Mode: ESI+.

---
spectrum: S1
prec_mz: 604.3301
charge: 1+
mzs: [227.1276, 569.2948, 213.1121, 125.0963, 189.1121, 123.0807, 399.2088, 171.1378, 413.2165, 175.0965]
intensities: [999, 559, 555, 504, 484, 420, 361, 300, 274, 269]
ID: Losses from the precursor: H2O + NH3 to 569.2948. Fragments with one fitting formula: 125.0963 C8H13O+, 123.0807 C8H11O+. Ranked ion formulas (unconfirmed): C29H50NO12+ (96% of fragment height); C33H50NO7S+ (96% of fragment height). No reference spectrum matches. Eluted at 4.7 min.

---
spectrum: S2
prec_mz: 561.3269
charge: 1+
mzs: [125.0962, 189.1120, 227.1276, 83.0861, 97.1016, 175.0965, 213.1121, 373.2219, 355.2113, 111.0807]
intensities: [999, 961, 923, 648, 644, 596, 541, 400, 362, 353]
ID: Fragments: 189.1120 C9H17O4+, 125.0962 C8H13O+. Best ion formula, uncertain: C28H49O11+. Eluted at 4.7 min.

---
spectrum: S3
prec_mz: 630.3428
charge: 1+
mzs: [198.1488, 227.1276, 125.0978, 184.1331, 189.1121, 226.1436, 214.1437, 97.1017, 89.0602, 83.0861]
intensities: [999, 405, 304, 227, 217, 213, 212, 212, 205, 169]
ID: Fragments with one fitting formula: 97.1017 C7H13+, 89.0602 C4H9O2+, 83.0861 C6H11+. Possible markers: 89.0602 (polyethylene glycol unit). Formula: undetermined. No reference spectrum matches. Eluted at 4.7 min.

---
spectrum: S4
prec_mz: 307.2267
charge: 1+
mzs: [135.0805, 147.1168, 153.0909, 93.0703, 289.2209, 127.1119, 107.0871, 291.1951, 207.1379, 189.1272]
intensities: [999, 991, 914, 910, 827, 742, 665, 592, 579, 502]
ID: Assigned ions: 291.1951 C18H27O3+, 153.0909 C9H13O2+, 147.1168 C11H15+, 135.0805 C9H11O+, 127.1119 C8H15O+, 93.0703 C7H9+. C19H31O3+; most likely C19H30O3 as [M+H]+. No structure assigned. Confidence 0.80. Eluted at 4.7 min.

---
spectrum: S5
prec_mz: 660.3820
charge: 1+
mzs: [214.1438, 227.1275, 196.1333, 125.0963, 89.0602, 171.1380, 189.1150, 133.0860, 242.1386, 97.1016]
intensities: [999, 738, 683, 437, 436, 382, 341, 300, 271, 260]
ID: Fragments with one fitting formula: 97.1016 C7H13+, 89.0602 C4H9O2+. Possible markers: 89.0602 (polyethylene glycol unit). Formula: undetermined. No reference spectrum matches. Eluted at 4.7 min.

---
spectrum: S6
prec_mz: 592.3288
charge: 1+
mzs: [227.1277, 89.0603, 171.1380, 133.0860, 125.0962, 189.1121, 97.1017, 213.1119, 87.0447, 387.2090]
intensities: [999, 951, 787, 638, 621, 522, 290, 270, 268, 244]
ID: Fragments with one fitting formula: 97.1017 C7H13+, 89.0603 C4H9O2+, 87.0447 C4H7O2+. Possible markers: 89.0603 (polyethylene glycol unit). Formula: undetermined. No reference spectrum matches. Eluted at 4.7 min.

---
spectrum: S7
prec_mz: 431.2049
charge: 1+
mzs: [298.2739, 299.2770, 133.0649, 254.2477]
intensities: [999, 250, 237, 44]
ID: Best ion formula, uncertain: C24H31O7+. This scan alone may not settle the call. Much of the strong signal is not assigned to this ion. Eluted at 4.7 min.

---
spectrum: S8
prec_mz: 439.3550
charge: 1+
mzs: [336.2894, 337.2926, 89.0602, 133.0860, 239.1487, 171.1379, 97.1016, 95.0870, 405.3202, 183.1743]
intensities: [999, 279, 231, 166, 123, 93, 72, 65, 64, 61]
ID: Fragments with one fitting formula: 97.1016 C7H13+, 89.0602 C4H9O2+. Possible markers: 89.0602 (polyethylene glycol unit). Formula: undetermined. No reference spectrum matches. Eluted at 4.7 min.

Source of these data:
Listed for the study as a whole: Homo sapiens, environmental samples
Acquired on: Orbitrap (Q-Exactive)
Preparation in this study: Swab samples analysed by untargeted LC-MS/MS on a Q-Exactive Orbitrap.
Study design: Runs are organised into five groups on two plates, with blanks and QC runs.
Material: swab
